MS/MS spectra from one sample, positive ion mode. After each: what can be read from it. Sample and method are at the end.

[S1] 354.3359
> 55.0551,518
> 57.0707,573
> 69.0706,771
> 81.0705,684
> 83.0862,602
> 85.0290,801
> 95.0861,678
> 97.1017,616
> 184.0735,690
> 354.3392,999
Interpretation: Small ions: 97.1017 C7H13+, 95.0861 C7H11+, 85.0290 C4H5O2+, 83.0862 C6H11+, 81.0705 C6H9+, 69.0706 C5H9+, 57.0707 C4H9+, 55.0551 C4H7+. RT = 3.3 min

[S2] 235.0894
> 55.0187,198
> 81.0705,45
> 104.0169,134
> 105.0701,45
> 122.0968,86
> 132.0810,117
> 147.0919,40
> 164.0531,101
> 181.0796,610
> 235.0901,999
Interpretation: C12H15N2OS+; most likely C12H14N2OS as [M+H]+. No structure assigned. RT = 2.7 min.
Ranked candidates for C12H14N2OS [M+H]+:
- 0.28 2-(2,6-dimethylphenyl)imino-1,3-thiazinan-4-one, Cc1cccc(C)c1N=C1NC(=O)CCS1
- 0.18 2-(2,4-dimethylphenyl)imino-1,3-thiazinan-4-one, Cc1ccc(N=C2NC(=O)CCS2)c(C)c1
- 0.54 other
Peak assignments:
- 55.0187 C3H3O+
- 81.0705 C6H9+
- 104.0169 C3H6NOS+
- 105.0701 C8H9+
- 122.0968 C8H12N+
- 132.0810 C9H10N+
- 147.0919 C9H11N2+
- 164.0531 C9H10NS+
- 181.0796 C9H13N2S+
- 235.0901 C12H15N2OS+ (precursor)

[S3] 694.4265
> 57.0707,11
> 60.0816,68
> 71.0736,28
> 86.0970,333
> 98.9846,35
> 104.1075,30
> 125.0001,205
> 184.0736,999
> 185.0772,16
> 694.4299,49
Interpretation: Ranked ion formulas (unconfirmed): C34H65NO11P+ (96% of fragment height); C39H61NNaO8+ (96% of fragment height). If right, neutral C34H64NO11P, [M+H]+. If C34H65NO11P+: main product ions: 184.0736 C5H15NO4P+, 125.0001 C2H6O4P+, 86.0970 C5H12N+, 60.0816 C3H10N+. RT = 3.1 min

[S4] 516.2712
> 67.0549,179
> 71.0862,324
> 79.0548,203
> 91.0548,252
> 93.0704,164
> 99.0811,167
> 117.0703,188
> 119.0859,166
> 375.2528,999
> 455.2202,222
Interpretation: Composition C25H43NO8P+; not identified further. Class: Glycerophospholipids. RT = 2.7 min.
Peak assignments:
- 67.0549 C5H7+
- 71.0862 C5H11+
- 79.0548 C6H7+
- 91.0548 C7H7+
- 93.0704 C7H9+
- 99.0811 C6H11O+
- 117.0703 C9H9+
- 119.0859 C9H11+
- 455.2202 C23H36O7P+

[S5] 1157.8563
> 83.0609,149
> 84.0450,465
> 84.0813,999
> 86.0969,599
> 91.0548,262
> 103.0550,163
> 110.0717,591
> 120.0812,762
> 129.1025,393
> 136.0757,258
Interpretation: Small ions: 120.0812 C8H10N+, 110.0717 C5H8N3+, 103.0550 C8H7+, 91.0548 C7H7+, 86.0969 C5H12N+, 84.0813 C5H10N+, 84.0450 C4H6NO+, 83.0609 C4H7N2+. Possible markers: 120.0812 (phenylalanine immonium), 110.0717 (histidine immonium), 91.0548 (benzyl or tropylium). RT = 5.9 min

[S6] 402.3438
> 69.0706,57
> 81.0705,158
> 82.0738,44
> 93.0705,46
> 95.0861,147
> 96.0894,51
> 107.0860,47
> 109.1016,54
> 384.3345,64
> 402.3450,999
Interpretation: C27H45O2+; most likely C27H44O2 as [M+H]+. No structure assigned. Class: Steroids and steroid derivatives. The selected precursor is its M+1 isotope peak. RT = 3.4 min

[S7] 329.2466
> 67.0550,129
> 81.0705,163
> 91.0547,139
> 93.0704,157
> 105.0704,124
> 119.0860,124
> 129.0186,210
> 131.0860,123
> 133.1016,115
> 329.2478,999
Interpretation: Composition C22H33O2+; not identified further. Class: Fatty Acyls. RT = 3.2 min.
Peak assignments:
- 67.0550 C5H7+
- 81.0705 C6H9+
- 91.0547 C7H7+
- 93.0704 C7H9+
- 105.0704 C8H9+
- 119.0860 C9H11+
- 131.0860 C10H11+
- 133.1016 C10H13+
- 329.2478 C22H33O2+ (precursor)

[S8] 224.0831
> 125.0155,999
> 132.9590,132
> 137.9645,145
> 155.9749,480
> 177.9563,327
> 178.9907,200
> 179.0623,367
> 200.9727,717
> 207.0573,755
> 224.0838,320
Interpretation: Composition C12H15ClNO+; not identified further. Class: Benzene and substituted derivatives. This scan alone may not settle the call. RT = 3.9 min.
Peak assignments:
- 125.0155 C7H6Cl+
- 179.0623 C11H12Cl+
- 207.0573 C12H12ClO+
- 224.0838 C12H15ClNO+ (precursor)

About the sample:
Sample origin: Mus musculus
MS platform: Q Exactive Plus
Study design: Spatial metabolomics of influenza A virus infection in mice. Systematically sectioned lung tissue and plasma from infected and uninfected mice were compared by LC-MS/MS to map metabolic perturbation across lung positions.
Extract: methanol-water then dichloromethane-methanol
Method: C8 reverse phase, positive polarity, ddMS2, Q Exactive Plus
Latitude and longitude as deposited: 35.19 N, 97.44 W
Treatment: uninfected control
Material: lung tissue
Health: healthy
Dataset: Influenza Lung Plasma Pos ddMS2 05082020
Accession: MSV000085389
